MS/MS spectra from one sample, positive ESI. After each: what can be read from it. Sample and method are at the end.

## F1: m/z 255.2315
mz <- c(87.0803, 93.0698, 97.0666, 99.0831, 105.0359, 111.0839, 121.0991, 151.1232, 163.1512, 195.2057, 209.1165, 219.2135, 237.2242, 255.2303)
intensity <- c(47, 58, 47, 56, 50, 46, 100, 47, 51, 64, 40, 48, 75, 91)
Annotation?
Tentative composition C16H31O2+. Much of the strong signal is not assigned to this ion. RT = 6.2 min

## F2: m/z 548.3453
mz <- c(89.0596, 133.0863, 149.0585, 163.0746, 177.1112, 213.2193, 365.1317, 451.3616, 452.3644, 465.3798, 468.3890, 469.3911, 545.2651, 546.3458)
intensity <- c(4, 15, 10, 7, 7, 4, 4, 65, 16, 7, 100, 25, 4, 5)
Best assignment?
Tentative composition C24H54NO10S+. RT = 6.3 min

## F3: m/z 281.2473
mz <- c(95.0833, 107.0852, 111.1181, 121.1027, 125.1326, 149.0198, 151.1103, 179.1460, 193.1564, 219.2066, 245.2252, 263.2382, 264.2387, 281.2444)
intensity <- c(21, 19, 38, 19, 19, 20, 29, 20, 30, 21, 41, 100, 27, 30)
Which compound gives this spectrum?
Ion formula C18H33O2+; adduct and structure open. A better scan would help confirm this. RT = 6.5 min

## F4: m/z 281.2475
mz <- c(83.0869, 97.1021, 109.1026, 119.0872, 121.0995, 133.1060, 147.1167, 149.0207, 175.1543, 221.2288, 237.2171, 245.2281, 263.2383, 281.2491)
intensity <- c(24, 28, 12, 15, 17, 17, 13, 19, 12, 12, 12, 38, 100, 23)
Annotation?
Ion formula C18H33O2+; adduct and structure open. A better scan would help confirm this. RT = 6.5 min

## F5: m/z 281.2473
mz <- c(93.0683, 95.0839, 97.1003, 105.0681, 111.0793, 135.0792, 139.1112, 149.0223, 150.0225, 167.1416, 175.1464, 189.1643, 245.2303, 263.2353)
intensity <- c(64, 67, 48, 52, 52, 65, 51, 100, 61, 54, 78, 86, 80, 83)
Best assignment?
Precursor loses H2O to 263.2353. Low-mass fragments fit 97.1003 C7H13+. RT = 6.5 min

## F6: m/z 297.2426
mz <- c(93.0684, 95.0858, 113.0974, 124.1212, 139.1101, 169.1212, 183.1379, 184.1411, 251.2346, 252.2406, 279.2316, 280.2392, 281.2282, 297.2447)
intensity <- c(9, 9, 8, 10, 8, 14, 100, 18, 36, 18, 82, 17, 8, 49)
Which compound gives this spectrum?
Likely formula C18H32O3 ([M+H]+, ion C18H33O3+). (p = 0.81). RT = 6.6 min.
Annotated peaks: 297.2447: precursor; 279.2316: C18H31O2+ (loss of H2O); 183.1379: C11H19O2+ (loss of C7H14O); 169.1212: C10H17O2+ (loss of C8H16O); 95.0858: C7H11+

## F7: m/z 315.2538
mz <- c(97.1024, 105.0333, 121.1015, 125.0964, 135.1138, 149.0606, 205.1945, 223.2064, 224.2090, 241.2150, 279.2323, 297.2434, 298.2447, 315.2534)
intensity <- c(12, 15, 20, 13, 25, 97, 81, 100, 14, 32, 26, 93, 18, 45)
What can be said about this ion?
A weak lead: MG 15:1, C18H34O4, [M+H]+. (p = 0.52). RT = 6.6 min.
Annotated peaks: 315.2534: precursor; 297.2434: C18H33O3+ (loss of H2O); 279.2323: C18H31O2+ (loss of 2 H2O); 241.2150: C15H29O2+ (loss of C3H6O2); 223.2064: C15H27O+ (loss of C3H8O3); 205.1945: C15H25+ (loss of C3H10O4); 125.0964: C8H13O+ (loss of C10H22O3); 121.1015: C9H13+ (loss of C9H22O4); 105.0333: C7H5O+

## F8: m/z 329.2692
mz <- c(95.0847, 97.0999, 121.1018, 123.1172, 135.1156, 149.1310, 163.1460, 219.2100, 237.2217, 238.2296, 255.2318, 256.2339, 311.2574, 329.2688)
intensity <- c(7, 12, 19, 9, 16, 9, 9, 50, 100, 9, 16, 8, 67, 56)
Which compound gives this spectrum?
Probably MG 16:1, C19H36O4, as [M+H]+. (p = 0.77). RT = 6.9 min.
Annotated peaks: 329.2688: precursor; 311.2574: C19H35O3+ (loss of H2O); 255.2318: C16H31O2+ (loss of C3H6O2); 237.2217: C16H29O+ (loss of C3H8O3); 219.2100: C16H27+ (loss of C3H10O4); 135.1156: C10H15+ (loss of C9H22O4); 123.1172: C9H15+; 121.1018: C9H13+; 97.0999: C7H13+; 95.0847: C7H11+

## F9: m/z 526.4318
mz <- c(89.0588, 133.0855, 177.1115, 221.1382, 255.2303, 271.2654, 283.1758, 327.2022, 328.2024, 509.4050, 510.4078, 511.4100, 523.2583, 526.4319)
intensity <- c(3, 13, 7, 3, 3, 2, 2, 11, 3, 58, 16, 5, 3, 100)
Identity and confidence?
Likely formula C27H56O8 ([M+NH4]+, ion C27H60NO8+). (p = 0.89). RT = 7.0 min.
Annotated peaks: 526.4319: precursor; 509.4050: C27H57O8+ (loss of NH3); 327.2022: C14H31O8+ (loss of C13H29N); 255.2303: C16H31O2+
Candidates for C27H56O8 [M+NH4]+, with the chance of each: CCCCCCCCCCCCCOCCOCCOCCOCCOCCOCCOCCO 0.23; CC(C)CCCCCCCCCCOCCOCCOCCOCCOCCOCCOCCO 0.16; none of these 0.61

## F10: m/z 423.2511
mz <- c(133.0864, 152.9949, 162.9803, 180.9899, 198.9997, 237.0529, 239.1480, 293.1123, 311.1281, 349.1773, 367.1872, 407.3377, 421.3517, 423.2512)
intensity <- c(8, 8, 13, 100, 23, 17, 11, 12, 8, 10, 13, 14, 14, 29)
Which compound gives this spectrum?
[M+H]+ of C20H39O7P, probably dibutyl 2-dibutoxyphosphorylbutanedioate, CCCCOC(=O)CC(C(=O)OCCCC)P(=O)(OCCCC)OCCCC. (p = 0.74). RT = 7.0 min.
Annotated peaks: 423.2512: precursor; 367.1872: C16H32O7P+ (loss of C4H8); 349.1773: C16H30O6P+ (loss of C4H10O); 293.1123: C12H22O6P+ (loss of C8H18O); 237.0529: C8H14O6P+ (loss of C12H26O); 198.9997: C4H8O7P+; 180.9899: C4H6O6P+; 152.9949: C3H6O5P+; 133.0864: C6H13O3+
Candidates for C20H39O7P [M+H]+, with the chance of each: dibutyl 2-dibutoxyphosphorylbutanedioate, CCCCOC(=O)CC(C(=O)OCCCC)P(=O)(OCCCC)OCCCC 0.74; none of these 0.26

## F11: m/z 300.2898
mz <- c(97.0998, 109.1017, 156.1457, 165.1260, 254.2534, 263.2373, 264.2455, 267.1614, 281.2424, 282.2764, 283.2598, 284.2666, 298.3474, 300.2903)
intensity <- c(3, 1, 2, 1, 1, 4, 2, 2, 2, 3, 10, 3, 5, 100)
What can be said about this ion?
Ion formula C18H38NO2+; adduct and structure open. RT = 7.0 min

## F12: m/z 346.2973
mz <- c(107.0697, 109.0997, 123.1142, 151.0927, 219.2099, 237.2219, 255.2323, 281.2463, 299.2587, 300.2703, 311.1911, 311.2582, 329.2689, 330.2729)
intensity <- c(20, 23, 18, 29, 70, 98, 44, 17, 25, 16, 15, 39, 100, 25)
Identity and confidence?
Likely formula C19H36O4 ([M+NH4]+, ion C19H40NO4+). Likely class: Glycerolipids. A better scan would help confirm this. (p = 0.89). RT = 7.0 min.
Annotated peaks: 329.2689: C19H37O4+ (loss of NH3); 311.2582: C19H35O3+ (loss of H2O + NH3); 299.2587: C18H35O3+ (loss of CH5NO); 281.2463: C18H33O2+ (loss of CH7NO2); 255.2323: C16H31O2+ (loss of C3H9NO2); 237.2219: C16H29O+ (loss of C3H11NO3); 219.2099: C16H27+ (loss of C3H13NO4); 107.0697: C4H11O3+

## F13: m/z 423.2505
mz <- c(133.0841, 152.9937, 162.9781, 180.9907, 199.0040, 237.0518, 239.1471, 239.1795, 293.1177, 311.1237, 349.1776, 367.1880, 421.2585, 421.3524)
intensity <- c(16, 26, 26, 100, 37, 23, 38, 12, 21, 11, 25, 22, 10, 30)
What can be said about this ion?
Tentatively dibutyl 2-dibutoxyphosphorylbutanedioate, CCCCOC(=O)CC(C(=O)OCCCC)P(=O)(OCCCC)OCCCC (C20H39O7P, [M+H]+). (p = 0.59). RT = 7.1 min.
Annotated peaks: 367.1880: C16H32O7P+ (loss of C4H8); 349.1776: C16H30O6P+ (loss of C4H10O); 311.1237: C12H24O7P+ (loss of C8H16); 239.1795: C18H23+ (loss of C2H17O7P); 237.0518: C8H14O6P+ (loss of C12H26O); 180.9907: C4H6O6P+; 162.9781: C4H4O5P+; 152.9937: C3H6O5P+
Candidates for C20H39O7P [M+H]+, with the chance of each: dibutyl 2-dibutoxyphosphorylbutanedioate, CCCCOC(=O)CC(C(=O)OCCCC)P(=O)(OCCCC)OCCCC 0.59; (1,4-dioctoxy-1,4-dioxobutan-2-yl)phosphonic acid, CCCCCCCCOC(=O)CC(C(=O)OCCCCCCCC)P(=O)(O)O 0.09; 2-dioctoxyphosphorylbutanedioic acid, CCCCCCCCOP(=O)(OCCCCCCCC)C(CC(=O)O)C(=O)O 0.04; none of these 0.28

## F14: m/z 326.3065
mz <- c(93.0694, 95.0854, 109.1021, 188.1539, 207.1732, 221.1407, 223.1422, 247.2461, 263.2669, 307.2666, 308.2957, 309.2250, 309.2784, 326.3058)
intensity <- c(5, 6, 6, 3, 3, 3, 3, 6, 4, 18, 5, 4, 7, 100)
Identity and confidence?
Ion formula C20H40NO2+; adduct and structure open. RT = 7.2 min

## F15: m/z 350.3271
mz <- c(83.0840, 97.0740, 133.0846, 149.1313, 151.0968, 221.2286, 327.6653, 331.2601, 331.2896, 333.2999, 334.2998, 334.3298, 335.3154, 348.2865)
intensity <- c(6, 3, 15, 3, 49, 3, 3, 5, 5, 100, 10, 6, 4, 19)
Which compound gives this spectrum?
Tentative composition C19H44NO4+. A better scan would help confirm this. (p = 0.74). RT = 7.2 min.
Annotated peaks: 333.2999: C19H41O4+ (loss of NH3); 151.0968: C6H15O4+ (loss of C13H29N)
Candidates for C19H40O4 [M+NH4]+, with the chance of each: 2-[2-(2-tridecoxyethoxy)ethoxy]ethanol, CCCCCCCCCCCCCOCCOCCOCCO 0.24; 2-[2-(2-tridecan-2-yloxyethoxy)ethoxy]ethanol, CCCCCCCCCCCC(C)OCCOCCOCCO 0.05; none of these 0.71

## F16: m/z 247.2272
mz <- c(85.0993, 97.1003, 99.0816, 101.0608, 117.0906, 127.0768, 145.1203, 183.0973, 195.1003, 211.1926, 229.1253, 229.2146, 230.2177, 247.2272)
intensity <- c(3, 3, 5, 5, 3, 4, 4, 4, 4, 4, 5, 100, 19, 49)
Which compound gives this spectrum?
Tentative composition C14H31O3+. Another ion of the same compound would help confirm this. (p = 0.78). RT = 7.2 min.
Annotated peaks: 247.2272: precursor; 229.2146: C14H29O2+ (loss of H2O); 101.0608: C5H9O2+ (loss of C9H22O); 99.0816: C6H11O+ (loss of C8H20O2)

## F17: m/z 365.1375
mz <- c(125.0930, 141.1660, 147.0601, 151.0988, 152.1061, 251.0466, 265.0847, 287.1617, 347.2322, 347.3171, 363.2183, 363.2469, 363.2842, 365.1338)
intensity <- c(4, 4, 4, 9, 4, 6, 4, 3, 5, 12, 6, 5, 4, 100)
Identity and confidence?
Not annotated. RT = 7.3 min

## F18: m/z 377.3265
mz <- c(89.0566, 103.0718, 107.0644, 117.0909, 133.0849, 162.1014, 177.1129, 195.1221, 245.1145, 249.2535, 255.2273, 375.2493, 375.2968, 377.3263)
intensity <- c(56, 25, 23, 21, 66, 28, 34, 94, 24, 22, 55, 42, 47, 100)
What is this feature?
Tentative composition C21H45O5+. RT = 7.3 min

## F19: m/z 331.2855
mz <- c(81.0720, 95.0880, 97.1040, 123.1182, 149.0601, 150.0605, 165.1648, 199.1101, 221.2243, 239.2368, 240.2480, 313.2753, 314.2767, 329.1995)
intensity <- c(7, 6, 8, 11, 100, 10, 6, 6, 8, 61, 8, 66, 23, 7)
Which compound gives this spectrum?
Ion formula C19H39O4+; adduct and structure open. A better scan would help confirm this. RT = 7.3 min

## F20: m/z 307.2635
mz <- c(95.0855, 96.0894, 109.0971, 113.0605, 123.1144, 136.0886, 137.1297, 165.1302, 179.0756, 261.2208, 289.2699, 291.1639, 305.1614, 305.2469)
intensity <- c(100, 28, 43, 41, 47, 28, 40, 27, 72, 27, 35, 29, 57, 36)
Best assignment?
Precursor loses C2H6O to 261.2208. Low-mass fragments fit 113.0605 C6H9O2+, 95.0855 C7H11+. RT = 7.4 min

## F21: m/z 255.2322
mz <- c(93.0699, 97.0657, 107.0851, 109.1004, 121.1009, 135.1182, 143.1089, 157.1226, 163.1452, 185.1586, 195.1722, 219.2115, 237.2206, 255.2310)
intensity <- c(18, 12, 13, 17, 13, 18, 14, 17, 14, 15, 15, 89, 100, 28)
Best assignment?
Probably FA 16:1, C16H30O2, as [M+H]+. (p = 0.81). RT = 7.4 min.
Annotated peaks: 255.2310: precursor; 237.2206: C16H29O+ (loss of H2O); 219.2115: C16H27+ (loss of 2 H2O); 157.1226: C9H17O2+ (loss of C7H14); 121.1009: C9H13+ (loss of C7H18O2); 109.1004: C8H13+ (loss of C8H18O2); 107.0851: C8H11+ (loss of C8H20O2); 97.0657: C6H9O+ (loss of C10H22O); 93.0699: C7H9+ (loss of C9H22O2)

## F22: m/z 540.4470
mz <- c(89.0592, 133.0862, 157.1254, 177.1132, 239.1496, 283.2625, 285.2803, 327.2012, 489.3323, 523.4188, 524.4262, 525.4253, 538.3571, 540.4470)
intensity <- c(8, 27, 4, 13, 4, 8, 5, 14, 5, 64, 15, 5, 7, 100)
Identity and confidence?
Likely formula C28H58O8 ([M+NH4]+, ion C28H62NO8+). Likely class: Organooxygen compounds. (p = 0.87). RT = 7.6 min.
Annotated peaks: 540.4470: precursor; 523.4188: C28H59O8+ (loss of NH3); 327.2012: C14H31O8+; 285.2803: C18H37O2+; 283.2625: C18H35O2+; 239.1496: C10H23O6+
Candidates for C28H58O8 [M+NH4]+, with the chance of each: CCCCCCCCCCCCCCOCCOCCOCCOCCOCCOCCOCCO 0.46; none of these 0.54

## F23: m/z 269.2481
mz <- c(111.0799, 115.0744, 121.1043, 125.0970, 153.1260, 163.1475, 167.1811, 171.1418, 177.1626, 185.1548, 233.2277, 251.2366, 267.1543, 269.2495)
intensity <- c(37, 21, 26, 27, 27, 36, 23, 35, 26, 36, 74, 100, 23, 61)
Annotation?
Ion formula C17H33O2+; adduct and structure open. RT = 7.7 min

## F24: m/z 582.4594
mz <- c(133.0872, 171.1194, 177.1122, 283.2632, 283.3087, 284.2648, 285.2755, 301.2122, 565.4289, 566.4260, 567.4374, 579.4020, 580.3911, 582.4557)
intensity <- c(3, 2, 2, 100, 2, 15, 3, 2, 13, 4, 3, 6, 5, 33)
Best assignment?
No confident match or formula. RT = 7.9 min

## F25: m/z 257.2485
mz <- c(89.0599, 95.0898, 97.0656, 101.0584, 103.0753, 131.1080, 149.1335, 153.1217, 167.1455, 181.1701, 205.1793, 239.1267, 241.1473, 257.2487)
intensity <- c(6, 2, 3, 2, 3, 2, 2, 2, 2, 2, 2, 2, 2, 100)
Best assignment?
Tentative composition C16H33O2+. RT = 7.9 min

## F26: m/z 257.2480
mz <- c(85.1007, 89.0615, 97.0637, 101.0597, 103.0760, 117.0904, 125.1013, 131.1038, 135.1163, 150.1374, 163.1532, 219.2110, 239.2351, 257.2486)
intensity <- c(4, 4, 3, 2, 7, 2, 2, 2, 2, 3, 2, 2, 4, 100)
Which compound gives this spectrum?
Ion formula C16H33O2+; adduct and structure open. RT = 7.9 min

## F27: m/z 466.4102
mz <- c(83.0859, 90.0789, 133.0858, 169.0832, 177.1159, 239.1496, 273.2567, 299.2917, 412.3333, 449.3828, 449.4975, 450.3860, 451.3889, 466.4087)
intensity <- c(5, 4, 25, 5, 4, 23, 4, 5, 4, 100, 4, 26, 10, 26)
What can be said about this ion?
Precursor loses NH3 to 449.3828. Candidate ion formulas, none certain: C29H53N3Na+, score 0.80. Top candidate: [M+Na]+ of C29H53N3. Under C29H53N3Na+: peaks explained: 449.3828 C29H50N2Na+, 83.0859 C6H11+. RT = 7.9 min

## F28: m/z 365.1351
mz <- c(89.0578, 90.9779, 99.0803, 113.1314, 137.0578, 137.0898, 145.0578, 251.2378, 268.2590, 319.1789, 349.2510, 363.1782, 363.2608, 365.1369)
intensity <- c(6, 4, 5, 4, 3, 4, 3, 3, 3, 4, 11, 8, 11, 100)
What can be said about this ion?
Low-mass fragments fit 113.1314 C8H17+. RT = 8.0 min

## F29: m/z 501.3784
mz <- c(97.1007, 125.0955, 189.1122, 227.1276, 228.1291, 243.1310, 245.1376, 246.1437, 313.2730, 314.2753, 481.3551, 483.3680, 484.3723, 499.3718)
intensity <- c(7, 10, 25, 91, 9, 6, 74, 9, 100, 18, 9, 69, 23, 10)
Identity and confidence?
Tentative composition C28H53O7+. RT = 8.1 min.
Annotated peaks: 483.3680: C28H51O6+ (loss of H2O); 313.2730: C19H37O3+ (loss of C9H16O4); 245.1376: C12H21O5+; 227.1276: C12H19O4+; 189.1122: C9H17O4+; 125.0955: C8H13O+; 97.1007: C7H13+

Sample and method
Source given for the study: Homo sapiens
Instrument: maXis
Preparation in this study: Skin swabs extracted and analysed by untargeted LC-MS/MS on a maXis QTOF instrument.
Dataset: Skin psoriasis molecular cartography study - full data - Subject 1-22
